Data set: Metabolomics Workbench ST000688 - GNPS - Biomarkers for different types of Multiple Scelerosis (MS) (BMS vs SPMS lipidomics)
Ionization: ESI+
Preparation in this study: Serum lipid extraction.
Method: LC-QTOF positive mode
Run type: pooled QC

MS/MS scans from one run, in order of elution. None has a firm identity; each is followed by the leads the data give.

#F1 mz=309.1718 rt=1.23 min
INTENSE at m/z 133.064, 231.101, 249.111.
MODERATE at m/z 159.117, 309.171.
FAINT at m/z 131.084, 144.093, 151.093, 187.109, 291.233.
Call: C17H25O5+; most likely C17H24O5 as [M+H]+. No structure assigned.
Peaks:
m/z 309.171 precursor
m/z 249.111 C14H17O4+ (loss of C3H8O)
m/z 231.101 C14H15O3+ (loss of C3H10O2)
m/z 159.117 C12H15+
m/z 133.064 C9H9O+

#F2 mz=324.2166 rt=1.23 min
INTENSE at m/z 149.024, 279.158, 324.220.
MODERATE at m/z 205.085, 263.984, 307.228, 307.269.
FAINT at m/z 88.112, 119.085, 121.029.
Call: Ranked ion formulas (unconfirmed): C18H30NO4+, score 0.54. The first would be C18H29NO4 as [M+H]+. Under C18H30NO4+: fragment formulas: 279.158 C16H23O4+, 149.024 C8H5O3+, 121.029 C7H5O2+, 119.085 C9H11+, 88.112 C5H14N+. Mass differences fit C2H7N to 279.158.

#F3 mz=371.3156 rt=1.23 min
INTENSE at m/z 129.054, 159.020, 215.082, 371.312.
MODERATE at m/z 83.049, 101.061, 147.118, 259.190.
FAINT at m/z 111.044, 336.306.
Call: Ion formula probably C22H43O4+.

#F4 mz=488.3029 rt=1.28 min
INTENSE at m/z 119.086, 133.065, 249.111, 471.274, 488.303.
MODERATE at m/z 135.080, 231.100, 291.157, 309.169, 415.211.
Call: Ion formula probably C28H42NO6+.
Peaks:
m/z 488.303 precursor
m/z 471.274 C28H39O6+ (loss of NH3)
m/z 415.211 C24H31O6+ (loss of C4H11N)
m/z 309.169 C17H25O5+
m/z 291.157 C17H23O4+
m/z 249.111 C14H17O4+
m/z 231.100 C14H15O3+
m/z 135.080 C9H11O+
m/z 133.065 C9H9O+
m/z 119.086 C9H11+

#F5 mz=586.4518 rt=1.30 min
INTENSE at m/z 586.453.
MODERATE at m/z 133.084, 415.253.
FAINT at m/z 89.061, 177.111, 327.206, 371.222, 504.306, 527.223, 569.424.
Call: C29H64NO10+; most likely C29H60O10 as [M+NH4]+. No structure assigned. Class: Organooxygen compounds. This scan alone may not settle the call.
Peaks:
m/z 586.453 precursor
m/z 569.424 C29H61O10+ (loss of NH3)
m/z 415.253 C18H39O10+
m/z 177.111 C8H17O4+
m/z 89.061 C4H9O2+
Structure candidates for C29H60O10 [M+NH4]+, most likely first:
CCCCCCCCCCCOCCOCCOCCOCCOCCOCCOCCOCCOCCO, p=0.16
CCCCCCCCCC(C)OCCOCCOCCOCCOCCOCCOCCOCCOCCO (in silico), p=0.07
not listed, p=0.77

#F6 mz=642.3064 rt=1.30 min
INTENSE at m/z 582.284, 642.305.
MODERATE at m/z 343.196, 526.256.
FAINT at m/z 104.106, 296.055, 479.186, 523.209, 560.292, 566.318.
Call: [2M+NH4]+ of C19H20O4; a weak lead is Benzyl butyl phthalate, CCCCOC(=O)c1ccccc1C(=O)OCc1ccccc1 or something close to it. Another ion of the same compound would help confirm this.
Peaks:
m/z 642.305 precursor
m/z 582.284 C36H40NO6+ (loss of C2H4O2)
m/z 523.209 C33H31O6+
m/z 479.186 C31H27O5+
m/z 343.196 C24H25NO+•
m/z 296.055 C16H10NO5+
m/z 104.106 C5H14NO+

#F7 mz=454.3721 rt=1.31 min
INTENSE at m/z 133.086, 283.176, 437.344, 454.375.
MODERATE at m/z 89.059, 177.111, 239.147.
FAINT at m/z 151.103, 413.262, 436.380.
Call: [M+NH4]+ of C23H48O7; a weak lead is CCCCCCCCCCCOCCOCCOCCOCCOCCOCCO or something close to it. Class: Organooxygen compounds.
Peaks:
m/z 454.375 precursor
m/z 283.176 C12H27O7+
m/z 177.111 C8H17O4+
m/z 133.086 C6H13O3+
m/z 89.059 C4H9O2+
Structure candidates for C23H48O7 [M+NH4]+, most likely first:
CCCCCCCCCCCOCCOCCOCCOCCOCCOCCO, p=0.39
CCCCCCCCCC(C)OCCOCCOCCOCCOCCOCCO (in silico), p=0.03
not listed, p=0.58

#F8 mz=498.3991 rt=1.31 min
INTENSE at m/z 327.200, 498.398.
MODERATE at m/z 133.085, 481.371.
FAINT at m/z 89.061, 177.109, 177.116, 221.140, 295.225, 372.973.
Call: C25H56NO8+; most likely C25H52O8 as [M+NH4]+. No structure assigned. Class: Organooxygen compounds.
Peaks:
m/z 498.398 precursor
m/z 481.371 C25H53O8+ (loss of NH3)
m/z 327.200 C14H31O8+
m/z 133.085 C6H13O3+
m/z 89.061 C4H9O2+
Structure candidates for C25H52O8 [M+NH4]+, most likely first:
CCCCCCCCCCCOCCOCCOCCOCCOCCOCCOCCO, p=0.30
CCCCCCCCCC(C)OCCOCCOCCOCCOCCOCCOCCO (in silico), p=0.06
not listed, p=0.64

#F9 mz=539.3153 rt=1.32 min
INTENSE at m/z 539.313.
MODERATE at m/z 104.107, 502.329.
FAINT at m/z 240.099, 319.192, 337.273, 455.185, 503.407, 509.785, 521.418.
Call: By mass alone: 104.107 C5H14NO+.

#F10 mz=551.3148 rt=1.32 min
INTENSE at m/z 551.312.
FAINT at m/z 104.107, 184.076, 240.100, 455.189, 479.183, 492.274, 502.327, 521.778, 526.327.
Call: Ion formula probably C30H48O7P+. Another ion of the same compound would help confirm this.

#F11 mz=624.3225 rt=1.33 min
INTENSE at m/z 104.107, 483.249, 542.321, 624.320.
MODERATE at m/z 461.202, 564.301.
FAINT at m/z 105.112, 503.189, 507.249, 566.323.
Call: Mass differences fit C2H4O2 to 564.301. By mass alone: 104.107 C5H14NO+.

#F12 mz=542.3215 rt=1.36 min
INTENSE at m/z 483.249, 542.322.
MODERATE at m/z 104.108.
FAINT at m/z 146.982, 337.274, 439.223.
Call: C26H50NNaO7P+; most likely C26H50NO7P as [M+Na]+. No structure assigned. Class: Glycerophospholipids.
Peaks:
m/z 542.322 precursor
m/z 483.249 C23H41NaO7P+ (loss of C3H9N)
m/z 146.982 C2H5NaO4P+
m/z 104.108 C5H14NO+

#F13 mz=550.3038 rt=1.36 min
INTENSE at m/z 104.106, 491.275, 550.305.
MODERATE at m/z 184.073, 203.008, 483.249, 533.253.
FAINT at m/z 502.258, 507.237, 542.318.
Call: By mass alone: 104.106 C5H14NO+.

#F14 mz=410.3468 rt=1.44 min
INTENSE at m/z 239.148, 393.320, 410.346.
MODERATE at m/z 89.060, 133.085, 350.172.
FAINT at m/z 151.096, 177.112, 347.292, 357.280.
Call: [M+NH4]+ of C21H44O6; a weak lead is 2-[2-[2-[2-(2-undecoxyethoxy)ethoxy]ethoxy]ethoxy]ethanol, CCCCCCCCCCCOCCOCCOCCOCCOCCO or something close to it. Class: Organooxygen compounds.
Peaks:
m/z 410.346 precursor
m/z 393.320 C21H45O6+ (loss of NH3)
m/z 239.148 C10H23O6+
m/z 151.096 C6H15O4+
Structure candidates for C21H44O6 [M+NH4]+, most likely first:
2-[2-[2-[2-(2-undecoxyethoxy)ethoxy]ethoxy]ethoxy]ethanol, CCCCCCCCCCCOCCOCCOCCOCCOCCO, p=0.53
CCCCCCCCCC(C)OCCOCCOCCOCCOCCO, p=0.06
CCCCCCCC(C)CCOCCOCCOCCOCCOCCO, p=0.05
CCCCCCCCC(C)COCCOCCOCCOCCOCCO, p=0.05
not listed, p=0.31

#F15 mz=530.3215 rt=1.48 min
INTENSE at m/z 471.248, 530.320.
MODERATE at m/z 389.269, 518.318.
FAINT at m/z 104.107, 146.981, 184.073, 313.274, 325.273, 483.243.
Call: Ion formula probably C25H50NNaO7P+. Class: Glycerophospholipids.
Peaks:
m/z 530.320 precursor
m/z 471.248 C22H41NaO7P+ (loss of C3H9N)
m/z 313.274 C19H37O3+
m/z 146.981 C2H5NaO4P+
m/z 104.107 C5H14NO+

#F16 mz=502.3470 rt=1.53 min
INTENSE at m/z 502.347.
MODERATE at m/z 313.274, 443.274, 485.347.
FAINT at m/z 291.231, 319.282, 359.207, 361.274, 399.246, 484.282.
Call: Mass differences fit C3H9N to 443.274.

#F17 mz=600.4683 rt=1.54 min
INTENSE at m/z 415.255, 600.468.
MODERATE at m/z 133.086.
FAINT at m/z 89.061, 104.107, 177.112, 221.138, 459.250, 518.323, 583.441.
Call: [M+NH4]+ of C30H62O10; a weak lead is Polidocanol, CCCCCCCCCCCCOCCOCCOCCOCCOCCOCCOCCOCCOCCO or something close to it. Class: Organooxygen compounds.
Peaks:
m/z 600.468 precursor
m/z 583.441 C30H63O10+ (loss of NH3)
m/z 415.255 C18H39O10+
m/z 221.138 C10H21O5+
m/z 177.112 C8H17O4+
m/z 133.086 C6H13O3+
m/z 89.061 C4H9O2+
Structure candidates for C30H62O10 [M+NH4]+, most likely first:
Polidocanol, CCCCCCCCCCCCOCCOCCOCCOCCOCCOCCOCCOCCOCCO, p=0.66
CCCCCCCCCCC(C)OCCOCCOCCOCCOCCOCCOCCOCCOCCO (in silico), p=0.03
not listed, p=0.31

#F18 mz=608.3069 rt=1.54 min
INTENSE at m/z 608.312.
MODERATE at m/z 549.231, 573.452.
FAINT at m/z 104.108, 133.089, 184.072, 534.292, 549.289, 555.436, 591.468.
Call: Mass differences fit C3H9N to 549.231. By mass alone: 104.108 C5H14NO+.

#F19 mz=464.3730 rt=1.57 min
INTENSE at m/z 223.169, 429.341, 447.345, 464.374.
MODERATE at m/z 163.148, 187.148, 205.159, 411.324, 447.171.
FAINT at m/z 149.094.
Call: C28H50NO4+; most likely C28H46O4 as [M+NH4]+. No structure assigned.
Peaks:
m/z 464.374 precursor
m/z 447.345 C28H47O4+ (loss of NH3)
m/z 411.324 C28H43O2+ (loss of 2 H2O + NH3)
m/z 223.169 C14H23O2+
m/z 205.159 C14H21O+
m/z 187.148 C14H19+
m/z 163.148 C12H19+

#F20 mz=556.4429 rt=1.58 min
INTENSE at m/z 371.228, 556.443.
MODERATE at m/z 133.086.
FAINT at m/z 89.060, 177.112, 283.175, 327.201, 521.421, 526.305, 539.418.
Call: Likely Octaethylene glycol monododecyl ether, CCCCCCCCCCCCOCCOCCOCCOCCOCCOCCOCCOCCO or a close isomer (C28H58O9, [M+NH4]+). Class: Organooxygen compounds.
Peaks:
m/z 556.443 precursor
m/z 539.418 C28H59O9+ (loss of NH3)
m/z 371.228 C16H35O9+
m/z 327.201 C14H31O8+
m/z 283.175 C12H27O7+
m/z 177.112 C8H17O4+
m/z 133.086 C6H13O3+
m/z 89.060 C4H9O2+
Structure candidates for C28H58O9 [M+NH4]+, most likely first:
Octaethylene glycol monododecyl ether, CCCCCCCCCCCCOCCOCCOCCOCCOCCOCCOCCOCCO, p=0.70
not listed, p=0.30

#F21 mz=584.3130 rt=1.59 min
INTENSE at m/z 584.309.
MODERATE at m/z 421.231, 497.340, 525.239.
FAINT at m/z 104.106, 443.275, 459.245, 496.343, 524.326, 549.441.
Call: A weak lead: LPC 20:3, C28H52NO7P, [M+K]+. Another ion of the same compound would help confirm this.
Peaks:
m/z 584.309 precursor
m/z 525.239 C25H43KO7P+ (loss of C3H9N)
m/z 497.340 C28H50O5P+ (loss of H2KNO2)
m/z 459.245 C25H41KO3P+
m/z 104.106 C5H14NO+

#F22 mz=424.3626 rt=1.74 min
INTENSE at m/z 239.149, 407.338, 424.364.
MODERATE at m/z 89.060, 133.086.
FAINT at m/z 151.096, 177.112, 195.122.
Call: Likely Laureth-5, CCCCCCCCCCCCOCCOCCOCCOCCOCCO or a close isomer (C22H46O6, [M+NH4]+). Class: Organooxygen compounds.
Peaks:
m/z 424.364 precursor
m/z 407.338 C22H47O6+ (loss of NH3)
m/z 239.149 C10H23O6+
Structure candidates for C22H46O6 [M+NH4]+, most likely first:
Laureth-5, CCCCCCCCCCCCOCCOCCOCCOCCOCCO, p=0.78
CCCCCCCCCCC(C)OCCOCCOCCOCCOCCO, p=0.04
not listed, p=0.18

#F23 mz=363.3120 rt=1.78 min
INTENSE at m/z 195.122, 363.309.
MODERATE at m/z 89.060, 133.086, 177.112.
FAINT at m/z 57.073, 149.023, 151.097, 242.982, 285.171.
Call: [M+H]+ of C20H42O5; a weak lead is 3,6,9,12-Tetraoxatetracosan-1-ol, CCCCCCCCCCCCOCCOCCOCCOCCO or something close to it. Class: Organooxygen compounds.
Peaks:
m/z 363.309 precursor
m/z 195.122 C8H19O5+
m/z 151.097 C6H15O4+
Structure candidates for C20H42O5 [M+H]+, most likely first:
3,6,9,12-Tetraoxatetracosan-1-ol, CCCCCCCCCCCCOCCOCCOCCOCCO, p=0.47
2-[2-[2-(2-dodecan-2-yloxyethoxy)ethoxy]ethoxy]ethanol, CCCCCCCCCCC(C)OCCOCCOCCOCCO, p=0.07
not listed, p=0.46

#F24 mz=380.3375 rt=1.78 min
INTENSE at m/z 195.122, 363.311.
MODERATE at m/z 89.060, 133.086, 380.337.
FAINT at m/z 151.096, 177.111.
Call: Likely 3,6,9,12-Tetraoxatetracosan-1-ol, CCCCCCCCCCCCOCCOCCOCCOCCO or a close isomer (C20H42O5, [M+NH4]+). Class: Organooxygen compounds.
Peaks:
m/z 380.337 precursor
m/z 363.311 C20H43O5+ (loss of NH3)
m/z 195.122 C8H19O5+
m/z 151.096 C6H15O4+
Structure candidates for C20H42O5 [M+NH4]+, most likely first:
3,6,9,12-Tetraoxatetracosan-1-ol, CCCCCCCCCCCCOCCOCCOCCOCCO, p=0.79
2-[2-[2-[2-(3-methylundecoxy)ethoxy]ethoxy]ethoxy]ethanol, CCCCCCCCC(C)CCOCCOCCOCCOCCO, p=0.04
not listed, p=0.17

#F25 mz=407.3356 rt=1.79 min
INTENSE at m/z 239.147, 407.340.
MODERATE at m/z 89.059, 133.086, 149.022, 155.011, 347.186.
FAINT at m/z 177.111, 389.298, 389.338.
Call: [M+H]+ of C22H46O6; a weak lead is Laureth-5, CCCCCCCCCCCCOCCOCCOCCOCCOCCO or something close to it. Class: Organooxygen compounds. This scan alone may not settle the call.
Peaks:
m/z 407.340 precursor
m/z 239.147 C10H23O6+
Structure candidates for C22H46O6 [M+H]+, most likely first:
Laureth-5, CCCCCCCCCCCCOCCOCCOCCOCCOCCO, p=0.50
CCCCCCCCCCC(C)OCCOCCOCCOCCOCCO, p=0.05
CCCCCCCCC(C)CCOCCOCCOCCOCCOCCO, p=0.03
not listed, p=0.42

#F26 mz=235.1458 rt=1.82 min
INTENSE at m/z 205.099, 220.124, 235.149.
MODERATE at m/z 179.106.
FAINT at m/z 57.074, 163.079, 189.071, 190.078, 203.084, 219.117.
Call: Ranked ion formulas (unconfirmed): C11H24O3P+, score 0.26; C10H23N2O2S+, score 0.10.

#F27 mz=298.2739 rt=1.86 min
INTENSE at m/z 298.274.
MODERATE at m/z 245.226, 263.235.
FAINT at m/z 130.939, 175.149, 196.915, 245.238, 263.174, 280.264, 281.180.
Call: Composition C18H36NO2+; not identified further.

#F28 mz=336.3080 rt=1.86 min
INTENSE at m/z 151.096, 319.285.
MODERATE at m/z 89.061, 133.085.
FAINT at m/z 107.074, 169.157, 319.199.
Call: Likely Triethylene Glycol Monododecyl Ether, CCCCCCCCCCCCOCCOCCOCCO or a close isomer (C18H38O4, [M+NH4]+). Class: Organooxygen compounds.
Peaks:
m/z 319.285 C18H39O4+ (loss of NH3)
m/z 151.096 C6H15O4+
Structure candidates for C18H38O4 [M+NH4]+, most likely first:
Triethylene Glycol Monododecyl Ether, CCCCCCCCCCCCOCCOCCOCCO, p=0.70
2-[2-[2-(10-methylundecoxy)ethoxy]ethoxy]ethanol, CC(C)CCCCCCCCCOCCOCCOCCO, p=0.06
2-[2-[2-(3-methylundecoxy)ethoxy]ethoxy]ethanol, CCCCCCCCC(C)CCOCCOCCOCCO, p=0.05
2-[2-[2-(9-methylundecoxy)ethoxy]ethoxy]ethanol, CCC(C)CCCCCCCCOCCOCCOCCO, p=0.04
2-[2-[2-(5-methylundecoxy)ethoxy]ethoxy]ethanol, CCCCCCC(C)CCCCOCCOCCOCCO, p=0.03
not listed, p=0.12

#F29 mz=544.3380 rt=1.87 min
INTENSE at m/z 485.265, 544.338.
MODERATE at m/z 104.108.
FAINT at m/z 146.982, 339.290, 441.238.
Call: A weak lead: LPC 18:1, C26H52NO7P, [M+Na]+. Another ion of the same compound would help confirm this.
Peaks:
m/z 544.338 precursor
m/z 485.265 C23H43NaO7P+ (loss of C3H9N)
m/z 339.290 C21H39O3+
m/z 146.982 C2H5NaO4P+
m/z 104.108 C5H14NO+

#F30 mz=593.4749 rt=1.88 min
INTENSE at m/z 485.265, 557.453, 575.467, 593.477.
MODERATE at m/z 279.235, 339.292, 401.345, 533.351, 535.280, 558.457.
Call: Mass differences fit H2O to 575.467, 2 H2O to 557.453.

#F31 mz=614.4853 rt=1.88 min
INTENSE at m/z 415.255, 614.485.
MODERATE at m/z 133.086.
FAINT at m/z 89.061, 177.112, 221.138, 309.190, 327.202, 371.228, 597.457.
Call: C31H68NO10+; most likely C31H64O10 as [M+NH4]+. No structure assigned.
Peaks:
m/z 614.485 precursor
m/z 597.457 C31H65O10+ (loss of NH3)
m/z 415.255 C18H39O10+
m/z 371.228 C16H35O9+
m/z 327.202 C14H31O8+
m/z 221.138 C10H21O5+
m/z 177.112 C8H17O4+
m/z 133.086 C6H13O3+
m/z 89.061 C4H9O2+
Structure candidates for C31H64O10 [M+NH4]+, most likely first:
CCCCCCCCCCCCCOCCOCCOCCOCCOCCOCCOCCOCCOCCO, p=0.05
CCCCCCCC(CCCCC)OCCOCCOCCOCCOCCOCCOCCOCCOCCO, p=0.05
CCCCCCCCCCCC(C)OCCOCCOCCOCCOCCOCCOCCOCCOCCO (in silico), p=0.03
not listed, p=0.87

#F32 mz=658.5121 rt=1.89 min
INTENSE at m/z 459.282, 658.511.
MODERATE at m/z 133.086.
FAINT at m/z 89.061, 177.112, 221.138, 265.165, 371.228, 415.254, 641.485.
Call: C33H72NO11+; most likely C33H68O11 as [M+NH4]+. No structure assigned.
Peaks:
m/z 658.511 precursor
m/z 641.485 C33H69O11+ (loss of NH3)
m/z 459.282 C20H43O11+
m/z 415.254 C18H39O10+
m/z 265.165 C12H25O6+
m/z 221.138 C10H21O5+
m/z 177.112 C8H17O4+
m/z 133.086 C6H13O3+
Structure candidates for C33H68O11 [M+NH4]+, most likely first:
CCCCCCCCCCCC(C)OCCOCCOCCOCCOCCOCCOCCOCCOCCOCCO, p=0.28
C13-Alcohol-10-ethoxylate, CCCCCCCCCCCCCOCCOCCOCCOCCOCCOCCOCCOCCOCCOCCO, p=0.10
not listed, p=0.62

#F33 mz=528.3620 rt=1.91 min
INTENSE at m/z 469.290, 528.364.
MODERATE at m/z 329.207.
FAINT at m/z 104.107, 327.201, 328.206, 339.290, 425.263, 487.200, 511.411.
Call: Mass differences fit C3H9N to 469.290. By mass alone: 104.107 C5H14NO+.

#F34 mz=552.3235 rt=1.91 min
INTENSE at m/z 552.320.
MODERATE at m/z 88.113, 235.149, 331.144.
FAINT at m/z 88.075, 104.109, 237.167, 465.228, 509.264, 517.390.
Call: By mass alone: 88.113 C5H14N+, 88.075 C4H10NO+.
